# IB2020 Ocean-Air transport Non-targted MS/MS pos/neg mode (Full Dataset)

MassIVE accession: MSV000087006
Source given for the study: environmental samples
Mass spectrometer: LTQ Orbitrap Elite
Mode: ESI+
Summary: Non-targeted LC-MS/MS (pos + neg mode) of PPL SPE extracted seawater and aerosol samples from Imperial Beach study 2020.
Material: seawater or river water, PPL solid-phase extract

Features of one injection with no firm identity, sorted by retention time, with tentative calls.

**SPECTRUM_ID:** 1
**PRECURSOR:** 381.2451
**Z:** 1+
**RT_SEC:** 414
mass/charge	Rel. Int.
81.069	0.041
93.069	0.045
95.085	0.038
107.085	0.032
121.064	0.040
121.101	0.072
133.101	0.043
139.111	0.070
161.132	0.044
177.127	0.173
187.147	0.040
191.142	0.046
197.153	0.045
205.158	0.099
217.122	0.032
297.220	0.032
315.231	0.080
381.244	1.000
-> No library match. Candidate ion formulas, none certain: C22H37O3S+ (score 0.75, explains 100%). Under C22H37O3S+: assigned ions: 315.231 C21H31O2+, 297.220 C21H29O+, 217.122 C14H17O2+, 205.158 C14H21O+, 197.153 C12H21O2+, 191.142 C13H19O+, 187.147 C14H19+, 177.127 C12H17O+, 161.132 C12H17+, 139.111 C9H15O+, 133.101 C10H13+, 121.101 C9H13+, 121.064 C8H9O+, 107.085 C8H11+, 95.085 C7H11+, 93.069 C7H9+, 81.069 C6H9+.

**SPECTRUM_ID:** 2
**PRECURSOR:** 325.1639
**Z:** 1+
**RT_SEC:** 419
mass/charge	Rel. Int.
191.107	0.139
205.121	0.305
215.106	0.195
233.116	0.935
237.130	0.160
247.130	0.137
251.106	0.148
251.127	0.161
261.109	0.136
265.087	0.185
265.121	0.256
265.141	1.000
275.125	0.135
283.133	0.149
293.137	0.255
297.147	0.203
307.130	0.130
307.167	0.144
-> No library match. Candidate ion formulas, none certain: C17H25O6+ (score 0.64, explains 45%). The first would be C17H24O6 as [M+H]+. Under C17H25O6+: peaks explained: 293.137 C16H21O5+, 265.141 C15H21O4+, 251.127 C14H19O4+, 233.116 C14H17O3+, 215.106 C14H15O2+, 205.121 C13H17O2+, 191.107 C12H15O2+. Precursor loses CH4O to 293.137, C2H4O2 to 265.141.

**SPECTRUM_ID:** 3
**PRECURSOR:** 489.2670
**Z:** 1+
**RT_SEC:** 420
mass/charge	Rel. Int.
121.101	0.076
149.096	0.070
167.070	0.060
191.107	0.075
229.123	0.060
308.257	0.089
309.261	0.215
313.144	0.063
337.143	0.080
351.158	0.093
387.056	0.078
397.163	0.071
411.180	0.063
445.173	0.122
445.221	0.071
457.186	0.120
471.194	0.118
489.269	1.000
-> Best ion formula, uncertain: C22H42NaO10+. Another ion of the same compound would help confirm this.

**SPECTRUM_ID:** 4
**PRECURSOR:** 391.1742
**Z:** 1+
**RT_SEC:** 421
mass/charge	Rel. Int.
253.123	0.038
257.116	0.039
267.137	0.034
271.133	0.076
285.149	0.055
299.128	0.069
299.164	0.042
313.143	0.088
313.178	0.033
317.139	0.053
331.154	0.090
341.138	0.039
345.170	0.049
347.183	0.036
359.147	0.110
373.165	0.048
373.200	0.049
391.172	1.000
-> Ion C21H27O7+, likely [M+H]+ of C21H26O7; structure open.

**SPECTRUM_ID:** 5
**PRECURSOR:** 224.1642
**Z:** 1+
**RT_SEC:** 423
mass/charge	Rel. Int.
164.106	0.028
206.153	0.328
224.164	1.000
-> Ion C13H22NO2+, likely [M+H]+ of C13H21NO2; structure open.
Annotated peaks: m/z 164.106 C10H14NO+; m/z 206.153 C13H20NO+; m/z 224.164 C13H22NO2+ precursor

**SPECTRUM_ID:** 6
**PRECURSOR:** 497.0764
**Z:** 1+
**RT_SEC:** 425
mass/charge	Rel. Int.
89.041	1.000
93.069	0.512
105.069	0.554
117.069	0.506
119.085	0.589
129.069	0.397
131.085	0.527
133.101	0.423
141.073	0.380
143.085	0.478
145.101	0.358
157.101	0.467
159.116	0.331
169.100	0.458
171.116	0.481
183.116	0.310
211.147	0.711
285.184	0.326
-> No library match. Formula: undetermined. By mass alone: 171.116 C13H15+, 169.100 C13H13+, 159.116 C12H15+, 157.101 C12H13+, 145.101 C11H13+, 143.085 C11H11+, 133.101 C10H13+, 131.085 C10H11+, 129.069 C10H9+, 119.085 C9H11+, 117.069 C9H9+, 105.069 C8H9+, 93.069 C7H9+.

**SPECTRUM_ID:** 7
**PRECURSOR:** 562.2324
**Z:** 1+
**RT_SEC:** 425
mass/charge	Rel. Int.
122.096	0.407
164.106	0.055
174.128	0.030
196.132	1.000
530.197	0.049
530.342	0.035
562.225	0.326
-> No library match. Candidate ion formulas, none certain: C34H32N3O5+ (score 0.33, explains 71%). By mass alone: 164.106 C10H14NO+, 122.096 C8H12N+.

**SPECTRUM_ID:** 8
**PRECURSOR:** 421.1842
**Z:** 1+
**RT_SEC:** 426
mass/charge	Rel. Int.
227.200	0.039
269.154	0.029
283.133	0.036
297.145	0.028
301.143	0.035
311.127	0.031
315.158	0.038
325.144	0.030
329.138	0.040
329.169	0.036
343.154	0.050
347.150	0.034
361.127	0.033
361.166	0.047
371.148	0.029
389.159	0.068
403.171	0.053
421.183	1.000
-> Ion C22H29O8+, likely [M+H]+ of C22H28O8; structure open.

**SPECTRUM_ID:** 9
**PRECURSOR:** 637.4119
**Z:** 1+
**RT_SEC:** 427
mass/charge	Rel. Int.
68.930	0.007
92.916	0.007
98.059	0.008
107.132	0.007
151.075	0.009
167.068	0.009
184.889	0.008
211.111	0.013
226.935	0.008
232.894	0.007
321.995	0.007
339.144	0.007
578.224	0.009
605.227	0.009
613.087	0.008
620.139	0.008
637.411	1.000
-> Composition C30H62NaO12+; not identified further. Another ion of the same compound would help confirm this.

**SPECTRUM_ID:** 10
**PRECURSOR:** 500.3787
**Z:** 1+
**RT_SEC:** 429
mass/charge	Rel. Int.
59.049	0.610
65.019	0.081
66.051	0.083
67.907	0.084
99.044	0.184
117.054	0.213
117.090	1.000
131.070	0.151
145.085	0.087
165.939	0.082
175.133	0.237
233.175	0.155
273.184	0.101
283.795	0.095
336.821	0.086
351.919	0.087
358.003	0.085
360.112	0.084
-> Likely PPG (8), CC(O)COC(C)COC(C)COC(C)COC(C)COC(C)COC(C)COC(C)CO (C24H50O9, [M+NH4]+).
Structure candidates for C24H50O9 [M+NH4]+, most likely first: PPG (8), CC(O)COC(C)COC(C)COC(C)COC(C)COC(C)COC(C)COC(C)CO (0.82); not listed (0.18)
Annotated peaks: m/z 59.049 C3H7O+; m/z 99.044 C5H7O2+; m/z 117.054 C5H9O3+; m/z 117.090 C6H13O2+; m/z 131.070 C6H11O3+; m/z 145.085 C7H13O3+; m/z 175.133 C9H19O3+; m/z 273.184 C18H25O2+

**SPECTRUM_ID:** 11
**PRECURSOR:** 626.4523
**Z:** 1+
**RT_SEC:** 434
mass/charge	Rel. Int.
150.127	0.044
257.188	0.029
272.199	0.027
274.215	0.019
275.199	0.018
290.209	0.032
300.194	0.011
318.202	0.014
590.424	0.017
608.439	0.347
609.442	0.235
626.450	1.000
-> Best ion formula, uncertain: C37H60N3O5+.
Annotated peaks: m/z 150.127 C10H16N+; m/z 257.188 C18H25O+; m/z 272.199 C18H26NO+; m/z 274.215 C18H28NO+; m/z 275.199 C18H27O2+; m/z 608.439 C37H58N3O4+; m/z 626.450 C37H60N3O5+ precursor

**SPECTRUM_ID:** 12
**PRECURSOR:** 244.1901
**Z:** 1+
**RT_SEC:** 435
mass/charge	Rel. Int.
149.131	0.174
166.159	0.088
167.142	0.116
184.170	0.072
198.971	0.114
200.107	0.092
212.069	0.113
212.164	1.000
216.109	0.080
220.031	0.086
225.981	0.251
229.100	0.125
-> Composition C13H26NO3+; not identified further. This scan alone may not settle the call.
Annotated peaks: m/z 149.131 C11H17+; m/z 166.159 C11H20N+; m/z 167.142 C11H19O+; m/z 212.164 C12H22NO2+

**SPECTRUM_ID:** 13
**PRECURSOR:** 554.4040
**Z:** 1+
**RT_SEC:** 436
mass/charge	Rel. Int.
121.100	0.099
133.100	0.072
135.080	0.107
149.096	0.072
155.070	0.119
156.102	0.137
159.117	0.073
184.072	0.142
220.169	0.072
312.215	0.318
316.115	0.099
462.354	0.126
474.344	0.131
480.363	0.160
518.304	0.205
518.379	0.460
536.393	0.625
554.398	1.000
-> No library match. Formula: undetermined. Precursor loses H2O to 536.393. By mass alone: 156.102 C8H14NO2+, 149.096 C10H13O+, 135.080 C9H11O+, 133.100 C10H13+, 121.100 C9H13+.

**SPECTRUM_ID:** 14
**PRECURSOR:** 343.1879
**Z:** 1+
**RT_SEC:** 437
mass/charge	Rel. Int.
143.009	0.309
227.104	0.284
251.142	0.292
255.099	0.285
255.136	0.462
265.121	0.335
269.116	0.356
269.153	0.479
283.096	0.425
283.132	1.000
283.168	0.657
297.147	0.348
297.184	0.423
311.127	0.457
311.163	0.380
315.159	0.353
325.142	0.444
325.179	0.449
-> Probably not a sample metabolite as such: calcium adduct ion, CaC13H32N2O4Na+.

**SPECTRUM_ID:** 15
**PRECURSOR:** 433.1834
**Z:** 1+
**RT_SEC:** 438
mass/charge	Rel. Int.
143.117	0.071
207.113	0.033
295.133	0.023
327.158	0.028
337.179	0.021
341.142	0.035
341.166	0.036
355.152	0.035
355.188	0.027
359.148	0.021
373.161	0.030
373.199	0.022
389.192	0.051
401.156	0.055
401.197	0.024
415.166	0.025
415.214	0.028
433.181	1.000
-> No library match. Formula: undetermined. Precursor loses CH4O to 401.156, CO2 to 389.192, C2H4O2 to 373.161. By mass alone: 143.117 C7H15N2O+.

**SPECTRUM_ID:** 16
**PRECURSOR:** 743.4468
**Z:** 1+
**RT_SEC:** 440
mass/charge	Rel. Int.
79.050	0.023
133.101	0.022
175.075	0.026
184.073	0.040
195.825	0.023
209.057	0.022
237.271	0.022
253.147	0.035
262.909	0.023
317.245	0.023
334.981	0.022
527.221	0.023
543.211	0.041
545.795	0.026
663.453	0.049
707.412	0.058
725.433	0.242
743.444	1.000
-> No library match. Formula: undetermined. Precursor loses H2O to 725.433. By mass alone: 133.101 C10H13+.

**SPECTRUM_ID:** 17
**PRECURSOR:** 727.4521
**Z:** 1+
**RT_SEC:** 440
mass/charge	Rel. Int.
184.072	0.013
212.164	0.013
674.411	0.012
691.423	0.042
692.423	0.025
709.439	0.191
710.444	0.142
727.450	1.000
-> Ion C41H63N2O9+, likely [M+H]+ of C41H62N2O9; structure open.

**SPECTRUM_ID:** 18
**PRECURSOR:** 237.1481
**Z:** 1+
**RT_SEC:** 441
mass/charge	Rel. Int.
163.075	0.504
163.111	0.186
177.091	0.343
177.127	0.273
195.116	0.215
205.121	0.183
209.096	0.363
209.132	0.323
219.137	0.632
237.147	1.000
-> Ion C14H21O3+, likely [M+H]+ of C14H20O3; structure open.
Structure candidates for C14H20O3 [M+H]+, most likely first: 1-[3-(1-hydroxy-3-methylbutyl)-4-methoxyphenyl]ethanone, COc1ccc(C(C)=O)cc1C(O)CC(C)C (0.42); not listed (0.58)
Annotated peaks: m/z 163.075 C10H11O2+; m/z 163.111 C11H15O+; m/z 177.091 C11H13O2+; m/z 177.127 C12H17O+; m/z 205.121 C13H17O2+; m/z 219.137 C14H19O2+; m/z 237.147 C14H21O3+ precursor

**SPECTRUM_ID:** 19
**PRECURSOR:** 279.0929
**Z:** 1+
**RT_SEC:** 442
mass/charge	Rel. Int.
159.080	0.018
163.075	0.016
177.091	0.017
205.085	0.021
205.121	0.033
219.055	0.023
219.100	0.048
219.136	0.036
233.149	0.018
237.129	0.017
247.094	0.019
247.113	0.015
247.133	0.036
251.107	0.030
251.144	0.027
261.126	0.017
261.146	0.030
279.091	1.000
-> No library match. Formula: undetermined.

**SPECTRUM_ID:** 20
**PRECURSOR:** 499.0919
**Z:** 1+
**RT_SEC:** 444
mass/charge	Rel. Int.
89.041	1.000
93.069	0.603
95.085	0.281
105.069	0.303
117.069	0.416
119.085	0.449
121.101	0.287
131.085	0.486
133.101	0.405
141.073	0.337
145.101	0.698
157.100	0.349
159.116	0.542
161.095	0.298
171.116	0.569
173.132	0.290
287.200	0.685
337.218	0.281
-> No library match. Formula: undetermined. By mass alone: 173.132 C13H17+, 171.116 C13H15+, 159.116 C12H15+, 157.100 C12H13+, 145.101 C11H13+, 133.101 C10H13+, 131.085 C10H11+, 121.101 C9H13+, 119.085 C9H11+, 117.069 C9H9+, 105.069 C8H9+, 95.085 C7H11+, 93.069 C7H9+.

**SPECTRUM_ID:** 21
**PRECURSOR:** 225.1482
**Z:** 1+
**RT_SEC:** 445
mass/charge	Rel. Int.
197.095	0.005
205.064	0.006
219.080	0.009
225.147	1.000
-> Composition C13H21O3+; not identified further. This scan alone may not settle the call.

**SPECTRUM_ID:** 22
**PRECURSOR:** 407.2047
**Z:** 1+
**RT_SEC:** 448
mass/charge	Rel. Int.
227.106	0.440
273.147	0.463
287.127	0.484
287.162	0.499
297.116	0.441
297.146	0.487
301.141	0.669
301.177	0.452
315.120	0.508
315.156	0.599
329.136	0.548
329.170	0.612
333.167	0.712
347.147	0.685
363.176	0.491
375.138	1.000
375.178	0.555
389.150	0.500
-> Ion C22H31O7+, likely [M+H]+ of C22H30O7; structure open.
Annotated peaks: m/z 227.106 C15H15O2+; m/z 273.147 C17H21O3+; m/z 297.146 C19H21O3+; m/z 301.141 C18H21O4+; m/z 315.156 C19H23O4+; m/z 329.136 C19H21O5+; m/z 333.167 C19H25O5+; m/z 347.147 C19H23O6+; m/z 375.178 C21H27O6+

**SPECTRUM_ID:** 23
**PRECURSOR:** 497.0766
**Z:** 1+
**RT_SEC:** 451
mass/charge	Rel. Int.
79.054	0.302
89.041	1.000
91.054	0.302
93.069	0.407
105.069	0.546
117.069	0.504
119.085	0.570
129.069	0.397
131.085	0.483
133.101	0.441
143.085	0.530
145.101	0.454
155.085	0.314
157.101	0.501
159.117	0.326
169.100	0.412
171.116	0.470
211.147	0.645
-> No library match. Candidate ion formulas, none certain: C18H25O12S2+ (score 0.09, explains 96%). By mass alone: 171.116 C13H15+, 169.100 C13H13+, 159.117 C12H15+, 157.101 C12H13+, 155.085 C12H11+, 145.101 C11H13+, 143.085 C11H11+, 133.101 C10H13+, 131.085 C10H11+, 129.069 C10H9+, 119.085 C9H11+, 117.069 C9H9+, 105.069 C8H9+, 93.069 C7H9+, 91.054 C7H7+, 79.054 C6H7+. Commonly read as 91.054 (benzyl or tropylium), though other structures fit.

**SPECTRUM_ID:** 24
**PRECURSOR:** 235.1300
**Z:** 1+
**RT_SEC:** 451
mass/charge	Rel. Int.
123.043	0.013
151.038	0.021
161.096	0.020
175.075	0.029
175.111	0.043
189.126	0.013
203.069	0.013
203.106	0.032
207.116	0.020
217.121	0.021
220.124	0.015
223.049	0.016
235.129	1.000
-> Best ion formula, uncertain: C12H20NaO3+.

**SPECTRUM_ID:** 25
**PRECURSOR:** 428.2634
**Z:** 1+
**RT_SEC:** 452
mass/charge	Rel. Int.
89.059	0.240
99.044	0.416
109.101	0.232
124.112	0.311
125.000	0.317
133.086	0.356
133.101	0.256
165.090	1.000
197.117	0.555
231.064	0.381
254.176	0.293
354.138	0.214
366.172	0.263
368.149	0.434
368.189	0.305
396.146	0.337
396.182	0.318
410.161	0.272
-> Best ion formula, uncertain: C22H38NO7+. This scan alone may not settle the call.
Annotated peaks: m/z 89.059 C4H9O2+; m/z 99.044 C5H7O2+; m/z 109.101 C8H13+; m/z 124.112 C8H14N+; m/z 133.086 C6H13O3+; m/z 133.101 C10H13+; m/z 165.090 C10H13O2+; m/z 197.117 C11H17O3+; m/z 231.064 C13H11O4+
